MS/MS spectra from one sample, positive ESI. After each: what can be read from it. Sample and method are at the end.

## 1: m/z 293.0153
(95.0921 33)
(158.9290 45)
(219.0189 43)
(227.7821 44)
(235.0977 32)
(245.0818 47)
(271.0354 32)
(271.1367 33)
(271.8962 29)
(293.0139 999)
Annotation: Tentative composition C9H10N4NaO2S2+. This scan alone may not settle the call. RT = 2.2 min

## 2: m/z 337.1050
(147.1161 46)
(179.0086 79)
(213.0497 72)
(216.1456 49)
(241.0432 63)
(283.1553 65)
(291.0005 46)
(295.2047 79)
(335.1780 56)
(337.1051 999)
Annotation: Tentative composition C18H18NaO5+. Another ion of the same compound would help confirm this. RT = 2.4 min

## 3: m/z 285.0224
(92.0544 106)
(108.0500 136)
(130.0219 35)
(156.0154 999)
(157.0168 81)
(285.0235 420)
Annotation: The ion is C10H10ClN4O2S+. This scan alone may not settle the call. Much of the strong signal is not assigned to this ion. RT = 2.5 min

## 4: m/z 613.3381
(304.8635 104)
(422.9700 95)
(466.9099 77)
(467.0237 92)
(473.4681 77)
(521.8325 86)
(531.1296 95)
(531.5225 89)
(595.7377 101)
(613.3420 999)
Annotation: Tentative composition C26H54NaO14+. Another ion of the same compound would help confirm this. RT = 2.8 min

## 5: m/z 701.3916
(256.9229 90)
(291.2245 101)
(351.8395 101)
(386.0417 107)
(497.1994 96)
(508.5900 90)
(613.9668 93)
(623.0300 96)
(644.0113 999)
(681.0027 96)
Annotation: Tentative composition C30H62NaO16+. Another ion of the same compound would help confirm this. Much of the strong signal is not assigned to this ion. RT = 3.0 min

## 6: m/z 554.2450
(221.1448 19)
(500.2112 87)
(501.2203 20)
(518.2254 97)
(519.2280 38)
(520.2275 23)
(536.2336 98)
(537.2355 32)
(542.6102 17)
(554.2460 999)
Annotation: Tentative formulas, best first: C30H34F2N3O5+ (75% of fragment height); C27H35F3N3O6+ (79% of fragment height). Neutral losses: H2O to 536.2336, 2 H2O to 518.2254, 3 H2O to 500.2112. RT = 3.8 min

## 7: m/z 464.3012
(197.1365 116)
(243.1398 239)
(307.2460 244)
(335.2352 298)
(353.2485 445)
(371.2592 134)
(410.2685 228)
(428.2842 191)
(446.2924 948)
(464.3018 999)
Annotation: [M+H]+ of C26H41NO6; a weak lead is 7-oxo-glycodeoxycholate, CC(CCC(=O)NCC(=O)O)C1CCC2C3C(=O)CC4CC(O)CCC4(C)C3CC(O)C12C or something close to it. Likely class: Steroids and steroid derivatives. RT = 3.8 min.
Candidates for C26H41NO6 [M+H]+, with the chance of each: 7-oxo-glycodeoxycholate, CC(CCC(=O)NCC(=O)O)C1CCC2C3C(=O)CC4CC(O)CCC4(C)C3CC(O)C12C, p=0.44; other, p=0.56
Assigned peaks: m/z 464.3018 C26H42NO6+ (precursor); m/z 446.2924 C26H40NO5+ loss of H2O; m/z 410.2685 C26H36NO3+ loss of 3 H2O; m/z 371.2592 C24H35O3+ loss of C2H7NO3; m/z 353.2485 C24H33O2+; m/z 335.2352 C24H31O+; m/z 307.2460 C16H35O5+; m/z 243.1398 C16H19O2+

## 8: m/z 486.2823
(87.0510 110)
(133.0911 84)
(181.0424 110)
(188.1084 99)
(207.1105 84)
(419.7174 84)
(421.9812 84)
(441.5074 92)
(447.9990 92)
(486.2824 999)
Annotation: The ion is C26H41NNaO6+. Another ion of the same compound would help confirm this. RT = 3.8 min

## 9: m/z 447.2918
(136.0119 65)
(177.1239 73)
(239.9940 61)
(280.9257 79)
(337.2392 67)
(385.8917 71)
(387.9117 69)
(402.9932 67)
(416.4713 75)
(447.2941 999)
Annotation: Tentative composition C21H44NaO8+. Another ion of the same compound would help confirm this. RT = 3.9 min

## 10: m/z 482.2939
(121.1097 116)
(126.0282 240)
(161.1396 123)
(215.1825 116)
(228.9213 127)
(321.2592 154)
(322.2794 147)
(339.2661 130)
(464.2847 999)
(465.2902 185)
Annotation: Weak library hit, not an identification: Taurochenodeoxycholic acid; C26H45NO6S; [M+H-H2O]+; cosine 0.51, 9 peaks. Neutral losses: H2O to 464.2847. RT = 4.1 min

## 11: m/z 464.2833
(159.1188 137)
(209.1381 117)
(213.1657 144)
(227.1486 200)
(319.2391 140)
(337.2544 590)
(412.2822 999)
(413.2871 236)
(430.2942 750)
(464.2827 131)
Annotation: Tentative composition C26H42NO4S+. This scan alone may not settle the call. RT = 4.1 min.
Assigned peaks: m/z 464.2827 C26H42NO4S+ (precursor); m/z 430.2942 C26H40NO4+ loss of H2S; m/z 412.2822 C26H38NO3+ loss of H4OS; m/z 213.1657 C13H25S+

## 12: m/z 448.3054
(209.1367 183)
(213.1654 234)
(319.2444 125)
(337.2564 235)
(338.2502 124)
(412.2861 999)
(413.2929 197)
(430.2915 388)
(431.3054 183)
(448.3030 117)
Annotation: [M+H-H2O]+ of C26H43NO6; best candidate, uncertain: glycocholic acid, CC(CCC(=O)NCC(=O)O)C1CCC2C3C(O)CC4CC(O)CCC4(C)C3CC(O)C12C. Likely class: Steroids and steroid derivatives. RT = 4.1 min.
Candidates, with the chance of each: glycocholic acid, CC(CCC(=O)NCC(=O)O)C1CCC2C3C(O)CC4CC(O)CCC4(C)C3CC(O)C12C as [M+H-H2O]+, p=0.60; 7-oxo-glycolithocholate, CC(CCC(=O)NCC(=O)O)C1CCC2C3C(=O)CC4CC(O)CCC4(C)C3CCC12C as [M+H]+, p=0.07; other, p=0.33
Assigned peaks: m/z 448.3030 C26H42NO5+ (precursor); m/z 412.2861 C26H38NO3+ loss of 2 H2O; m/z 338.2502 C23H32NO+; m/z 319.2444 C24H31+; m/z 213.1654 C16H21+

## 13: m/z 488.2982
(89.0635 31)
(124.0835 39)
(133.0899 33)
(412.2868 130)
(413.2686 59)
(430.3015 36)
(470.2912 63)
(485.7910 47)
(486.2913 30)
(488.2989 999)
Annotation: [M+Na]+ of C26H43NO6; a weak lead is glycocholic acid, CC(CCC(=O)NCC(=O)O)C1CCC2C3C(O)CC4CC(O)CCC4(C)C3CC(O)C12C or something close to it. Likely class: Steroids and steroid derivatives. RT = 4.2 min.
Assigned peaks: m/z 488.2989 C26H43NNaO6+ (precursor); m/z 470.2912 C26H41NNaO5+ loss of H2O; m/z 412.2868 C26H38NO3+ loss of H5NaO3

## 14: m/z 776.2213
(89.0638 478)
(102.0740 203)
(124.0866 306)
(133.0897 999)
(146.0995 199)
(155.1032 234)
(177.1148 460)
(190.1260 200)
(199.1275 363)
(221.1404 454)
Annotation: Tentative composition C32H42NO21+. This scan alone may not settle the call. RT = 4.2 min

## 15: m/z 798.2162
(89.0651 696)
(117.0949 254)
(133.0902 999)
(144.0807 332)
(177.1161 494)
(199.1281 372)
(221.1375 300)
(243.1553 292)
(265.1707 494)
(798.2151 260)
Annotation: No annotation. RT = 4.2 min

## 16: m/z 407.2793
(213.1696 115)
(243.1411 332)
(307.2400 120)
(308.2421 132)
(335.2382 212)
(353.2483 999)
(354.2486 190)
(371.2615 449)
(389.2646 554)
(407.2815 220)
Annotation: The ion is C24H39O5+. This scan alone may not settle the call. RT = 4.2 min

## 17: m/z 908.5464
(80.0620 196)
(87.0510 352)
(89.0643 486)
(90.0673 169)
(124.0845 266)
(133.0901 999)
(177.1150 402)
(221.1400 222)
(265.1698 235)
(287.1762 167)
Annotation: Unassigned. RT = 4.3 min

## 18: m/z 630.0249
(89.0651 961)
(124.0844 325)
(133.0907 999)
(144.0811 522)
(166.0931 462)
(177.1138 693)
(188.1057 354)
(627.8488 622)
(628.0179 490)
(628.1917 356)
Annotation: Unknown. RT = 4.3 min

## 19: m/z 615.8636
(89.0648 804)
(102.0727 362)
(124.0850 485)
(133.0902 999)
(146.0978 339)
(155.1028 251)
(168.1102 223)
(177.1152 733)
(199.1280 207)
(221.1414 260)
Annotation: Unassigned. RT = 4.3 min

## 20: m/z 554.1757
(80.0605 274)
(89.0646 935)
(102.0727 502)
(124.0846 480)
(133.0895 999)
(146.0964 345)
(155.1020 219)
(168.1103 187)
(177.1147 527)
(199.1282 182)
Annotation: Not annotated. RT = 4.3 min

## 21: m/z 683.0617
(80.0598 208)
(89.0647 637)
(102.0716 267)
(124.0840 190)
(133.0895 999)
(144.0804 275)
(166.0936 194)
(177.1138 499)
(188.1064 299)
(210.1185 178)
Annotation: Unassigned. RT = 4.4 min

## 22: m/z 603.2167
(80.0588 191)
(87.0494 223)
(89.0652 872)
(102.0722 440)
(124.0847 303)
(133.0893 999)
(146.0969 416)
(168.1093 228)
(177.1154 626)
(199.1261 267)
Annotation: Unassigned. RT = 4.4 min

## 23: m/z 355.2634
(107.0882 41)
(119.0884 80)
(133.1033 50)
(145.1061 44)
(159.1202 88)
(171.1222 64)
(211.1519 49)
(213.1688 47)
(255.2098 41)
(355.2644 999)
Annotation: The ion is C24H35O2+. RT = 4.5 min

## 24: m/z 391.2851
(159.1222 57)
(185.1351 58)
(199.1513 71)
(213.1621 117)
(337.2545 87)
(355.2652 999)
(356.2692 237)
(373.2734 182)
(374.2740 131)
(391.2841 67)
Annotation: Ion C24H39O4+, likely [M+H]+ of C24H38O4; structure open. This scan alone may not settle the call. RT = 4.5 min.
Assigned peaks: m/z 391.2841 C24H39O4+ (precursor); m/z 373.2734 C24H37O3+ loss of H2O; m/z 355.2652 C24H35O2+ loss of 2 H2O; m/z 337.2545 C24H33O+ loss of 3 H2O

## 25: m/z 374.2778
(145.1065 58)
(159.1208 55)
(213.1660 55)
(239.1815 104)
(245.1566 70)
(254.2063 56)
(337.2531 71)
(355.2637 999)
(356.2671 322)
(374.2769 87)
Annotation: Tentative formulas, best first: C22H36N3O2+ (49% of fragment height). RT = 4.5 min

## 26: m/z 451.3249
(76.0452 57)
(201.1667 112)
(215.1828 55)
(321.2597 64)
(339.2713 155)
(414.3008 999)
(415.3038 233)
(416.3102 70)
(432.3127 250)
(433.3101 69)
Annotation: [M+H]+ of C26H43NO5; probably Glycoursodeoxycholic acid, CC(CCC(=O)NCC(=O)O)C1CCC2C3C(O)CC4CC(O)CCC4(C)C3CCC12C or a near isomer. Likely class: Steroids and steroid derivatives. The selected precursor is its M+1 isotope peak. RT = 4.7 min

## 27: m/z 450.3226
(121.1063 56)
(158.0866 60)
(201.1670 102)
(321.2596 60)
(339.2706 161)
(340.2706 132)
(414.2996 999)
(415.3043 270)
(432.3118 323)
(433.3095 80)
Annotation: Ion C26H44NO5+, likely [M+H]+ of C26H43NO5; structure open. This scan alone may not settle the call. RT = 4.7 min.
Candidates for C26H43NO5 [M+H]+, with the chance of each: glycodeoxycholic acid, CC(CCC(=O)NCC(=O)O)C1CCC2C3CCC4CC(O)CCC4(C)C3CC(O)C12C, p=0.32; other, p=0.68
Assigned peaks: m/z 432.3118 C26H42NO4+ loss of H2O; m/z 414.2996 C26H40NO3+ loss of 2 H2O; m/z 339.2706 C24H35O+; m/z 321.2596 C24H33+

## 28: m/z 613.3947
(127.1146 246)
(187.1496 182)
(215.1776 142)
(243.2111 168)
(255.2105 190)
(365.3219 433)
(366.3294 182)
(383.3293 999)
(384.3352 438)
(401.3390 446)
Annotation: Ion C33H57O10+, likely [M+H]+ of C33H56O10; structure open. This scan alone may not settle the call. RT = 4.8 min.
Candidates for C33H56O10 [M+H]+, with the chance of each: cholestane-3,7,12,25-tetrol-3-glucuronide, CC(CCCC(C)(C)O)C1CCC2C3C(O)CC4CC(OC5OC(C(=O)O)C(O)C(O)C5O)CCC4(C)C3CC(O)C12C, p=0.18; other, p=0.82
Assigned peaks: m/z 401.3390 C27H45O2+; m/z 383.3293 C27H43O+; m/z 255.2105 C19H27+; m/z 243.2111 C18H27+; m/z 187.1496 C14H19+

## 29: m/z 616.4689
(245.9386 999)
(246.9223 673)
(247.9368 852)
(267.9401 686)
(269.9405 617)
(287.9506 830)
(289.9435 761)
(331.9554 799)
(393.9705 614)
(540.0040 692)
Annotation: Tentative composition C30H66NO11+. This scan alone may not settle the call. Much of the strong signal is not assigned to this ion. RT = 4.9 min

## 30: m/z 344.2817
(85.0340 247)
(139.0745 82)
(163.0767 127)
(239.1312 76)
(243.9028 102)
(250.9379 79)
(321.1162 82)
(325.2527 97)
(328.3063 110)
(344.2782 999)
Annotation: The ion is C19H38NO4+. This scan alone may not settle the call. RT = 4.9 min

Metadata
Species: Homo sapiens
Instrument: impact
Time: day 0
Material: feces
Clinical group: healthy
Extract: ethanol-water (9:1)
Method: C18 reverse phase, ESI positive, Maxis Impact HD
Title: Malawi Legume Study
Keywords: Stool, metabolomics
